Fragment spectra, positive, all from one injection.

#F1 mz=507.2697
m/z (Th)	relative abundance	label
335.258	999	C21H35O3+ (loss of C3H9O6P)
336.262	233
155.011	198	C3H8O5P+
98.983	154	H4O4P+
173.020	103	C3H10O6P+
93.070	100	C7H9+
121.102	97	C9H13+
135.117	96	C10H15+
133.101	80	C10H13+
261.224	73
109.102	63	C8H13+
159.117	54	C12H15+
161.128	52
Interpretation: Probably LPG 18:3, C24H43O9P, as [M+H]+. tR 6.6 min.

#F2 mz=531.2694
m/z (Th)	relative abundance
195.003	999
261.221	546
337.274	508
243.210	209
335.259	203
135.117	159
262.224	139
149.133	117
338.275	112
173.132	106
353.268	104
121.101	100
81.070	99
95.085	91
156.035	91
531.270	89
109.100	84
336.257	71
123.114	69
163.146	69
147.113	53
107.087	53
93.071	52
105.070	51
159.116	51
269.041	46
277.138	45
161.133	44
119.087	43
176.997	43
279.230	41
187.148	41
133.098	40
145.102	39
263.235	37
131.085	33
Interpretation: Low-mass fragments fit 173.132 C13H17+, 149.133 C11H17+, 147.113 C6H15N2O2+, 135.117 C10H15+, 121.101 C9H13+, 109.100 C8H13+, 105.070 C8H9+, 95.085 C7H11+, 81.070 C6H9+. tR 6.8 min.

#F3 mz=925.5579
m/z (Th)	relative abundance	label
337.273	999	C21H37O3+
338.276	213
183.040	129
201.053	41	C5H14O6P+
339.279	30
507.242	24
263.237	22
445.268	13
485.257	11
Interpretation: C46H87O14P2+; most likely C23H43O7P as [2M+H]+. No structure assigned. Class: Glycerophospholipids. This ion alone may not settle the call. tR 7.5 min.

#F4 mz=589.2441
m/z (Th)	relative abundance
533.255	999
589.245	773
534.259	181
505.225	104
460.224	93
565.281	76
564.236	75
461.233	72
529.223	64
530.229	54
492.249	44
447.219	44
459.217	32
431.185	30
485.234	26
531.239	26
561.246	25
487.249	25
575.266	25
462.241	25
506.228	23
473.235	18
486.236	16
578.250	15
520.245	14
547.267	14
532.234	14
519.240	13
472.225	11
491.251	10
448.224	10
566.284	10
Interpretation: Ranked ion formulas (unconfirmed): C29H42NaO9S+ 0.13. tR 8.8 min.

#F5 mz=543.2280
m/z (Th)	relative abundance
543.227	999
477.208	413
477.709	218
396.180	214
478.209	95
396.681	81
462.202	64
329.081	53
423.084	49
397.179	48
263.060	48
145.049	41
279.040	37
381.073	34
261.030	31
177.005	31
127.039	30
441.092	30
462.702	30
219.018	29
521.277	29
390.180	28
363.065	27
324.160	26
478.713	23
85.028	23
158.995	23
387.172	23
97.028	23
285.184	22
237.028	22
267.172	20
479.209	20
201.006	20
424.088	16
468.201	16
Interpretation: Low-mass fragments fit 127.039 C6H7O3+, 97.028 C5H5O2+, 85.028 C4H5O2+. tR 6.1 min.

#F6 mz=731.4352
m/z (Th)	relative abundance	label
731.434	999	precursor
519.293	99
453.211	78	C23H33O9+
520.296	27
335.257	16	C21H35O3+
454.218	15
269.173	14	C13H26NaO4+
235.128	10
497.308	10
270.175	8
569.374	8
184.073	7
336.257	7
729.467	7
455.219	7
261.220	6	C18H29O+
Interpretation: Best ion formula, uncertain: C39H64NaO11+. tR 8.4 min.

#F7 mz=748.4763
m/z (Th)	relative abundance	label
277.180	999	C17H25O3+
589.448	780
590.450	312
607.453	235
313.275	194	C19H37O3+
351.217	187	C20H31O5+
249.183	170
137.059	161	C8H9O2+
278.184	149
608.461	129
148.998	93
231.174	82	C16H23O+
730.471	79
621.487	62
352.220	53
591.458	50
454.294	50	C21H45NO7P+
295.191	48	C17H27O4+
314.280	43
282.281	43
239.237	41	C16H31O+
320.221	37
467.252	34
111.040	30
232.174	29
296.194	28
599.512	28
203.177	26
221.194	22
609.459	22
250.187	21
241.154	21
279.183	21
651.442	20
Interpretation: Best ion formula, uncertain: C38H71NO11P+. tR 8.3 min.

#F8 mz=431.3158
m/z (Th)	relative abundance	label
133.065	999	C9H9O+
285.184	366	C19H25O2+ (loss of C8H18O2)
287.199	206	C19H27O2+ (loss of C8H16O2)
134.068	102
267.174	88
105.069	79
286.191	76
173.094	67
189.092	67
269.191	67	C19H25O+ (loss of C8H18O3)
191.108	62
145.102	60
121.101	56	C9H13+
239.184	53
147.116	50	C11H15+
429.297	49
288.207	43
225.156	41
109.101	39
155.085	37
251.179	36
212.153	36
159.117	35
241.195	34
129.056	33
297.129	30
393.280	30
97.066	29
107.086	29
175.107	29
171.116	29
297.218	28
279.211	28
249.165	26
161.093	25
165.092	25
Interpretation: Best ion formula, uncertain: C27H43O4+. tR 6.0 min.

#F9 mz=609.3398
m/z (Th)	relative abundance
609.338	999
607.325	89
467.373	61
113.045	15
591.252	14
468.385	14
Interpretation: Ion formula C34H50NaO8+; adduct and structure open. This ion alone may not settle the call. tR 7.9 min.

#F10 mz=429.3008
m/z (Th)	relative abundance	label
285.183	999	C19H25O2+ (loss of C8H16O2)
286.190	255
267.175	200
189.091	183	C12H13O2+
121.098	118
125.096	115	C8H13O+
225.163	103	C17H21+
211.148	99	C16H19+
173.097	93
147.118	86
411.295	85
212.154	82
133.065	82	C9H9O+
287.198	78
143.083	77
109.101	73	C8H13+
297.221	73	C21H29O+ (loss of C6H12O3)
239.174	70
133.101	70	C10H13+
173.131	59
105.071	58
249.165	57
429.295	57	precursor
197.134	52
161.099	51
115.073	49
169.099	49
145.102	48
209.131	46	C16H17+
147.080	46	C10H11O+
191.105	46
279.206	45
159.119	44
93.069	40	C7H9+
155.085	39
177.092	39
Interpretation: Best ion formula, uncertain: C27H41O4+. The call may need more than this one scan. tR 6.1 min.

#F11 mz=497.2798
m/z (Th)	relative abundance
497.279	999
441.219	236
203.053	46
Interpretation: Ion formula C28H43NaO4P+; adduct and structure open. This ion alone may not settle the call. tR 8.3 min.

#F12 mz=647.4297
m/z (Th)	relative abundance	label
521.419	999	C32H57O5+ (loss of C2H7O4P)
522.424	373
149.133	163	C11H17+
337.274	131	C21H37O3+
183.041	119	C5H12O5P+
241.181	97
263.236	80	C18H31O+
523.427	62
167.143	60	C11H19O+
109.102	42
95.087	37
107.085	32
259.191	31
155.011	29
83.087	29
338.279	28
125.096	28
123.117	26
175.146	25
97.100	25
93.070	23
81.070	23
245.230	21
137.133	21
242.187	21
135.117	20
264.241	19
133.100	17
121.102	17
185.154	17
119.084	15
447.380	14
147.117	14
111.079	14
168.147	13
201.045	13
Interpretation: C34H64O9P+; most likely C34H63O9P as [M+H]+. No structure assigned. tR 9.0 min.
Possible structures for C34H63O9P [M+H]+ (probability): CCCCCC=CCC=CCCCCCCCC(=O)OC(COC(=O)CCCCCCCCCCO)COP(=O)(O)OCC (in silico): 11%; CCCCCC=CCC=CCCCCCCCC(=O)OCC(COP(=O)(O)OCC)OC(=O)CCCCCCCCCCO (in silico): 5%; other: 84%

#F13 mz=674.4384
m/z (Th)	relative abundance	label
184.072	999	C9H12O4+•
519.294	276	C25H46NO8P+•
215.127	247	C11H19O4+
335.258	185	C21H35O3+
674.436	184	precursor
261.222	104
399.163	104
475.338	98
483.366	68	C28H51O6+ (loss of C7H14NO3P)
520.296	68
185.076	66
336.264	56
Interpretation: Tentatively the lipid PS O-29:3 (C35H64NO9P, [M+H]+). tR 7.7 min.

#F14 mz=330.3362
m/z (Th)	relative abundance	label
330.337	999	precursor
312.326	140	C20H42NO+ (loss of H2O)
106.086	83	C4H12NO2+
149.060	65
88.075	52	C4H10NO+
102.091	47	C5H12NO+
Interpretation: C20H44NO2+; most likely C20H43NO2 as [M+H]+. No structure assigned. tR 7.1 min.
Possible structures for C20H43NO2 [M+H]+ (probability): 2-[hexadecyl(2-hydroxyethyl)amino]ethanol, CCCCCCCCCCCCCCCCN(CCO)CCO: 47%; other: 53%

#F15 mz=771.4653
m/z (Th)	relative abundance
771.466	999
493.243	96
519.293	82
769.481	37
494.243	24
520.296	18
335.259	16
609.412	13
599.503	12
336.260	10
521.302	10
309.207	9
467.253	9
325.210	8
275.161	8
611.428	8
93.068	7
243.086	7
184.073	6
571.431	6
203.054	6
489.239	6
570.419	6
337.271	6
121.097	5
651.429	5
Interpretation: Mass differences fit C6H10O5 to 609.412. Low-mass fragments fit 121.097 C4H13N2O2+. tR 8.9 min.

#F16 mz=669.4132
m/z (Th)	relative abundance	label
543.402	999
669.410	939	precursor
622.030	537
544.407	484
148.997	466	C2H7NaO4P+
521.419	150
623.034	113
522.421	75
545.407	68
389.170	65	C16H31NaO7P+
167.007	56	C2H9NaO5P+
467.261	56
561.410	56	C32H58NaO6+ (loss of C2H5O3P)
231.143	44
540.011	40
575.516	39
149.131	36
540.373	36
Interpretation: Best ion formula, uncertain: C34H63NaO9P+. This ion alone may not settle the call. tR 9.0 min.

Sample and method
Source given for the study: food metagenome
MS platform: maXis
Preparation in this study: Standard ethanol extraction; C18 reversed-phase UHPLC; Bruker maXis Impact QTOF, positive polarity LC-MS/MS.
Extract: ethanol
Method: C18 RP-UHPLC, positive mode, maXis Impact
Material: leek
Data set: GFOP - Food - Plate20 fruit/veg
Tags: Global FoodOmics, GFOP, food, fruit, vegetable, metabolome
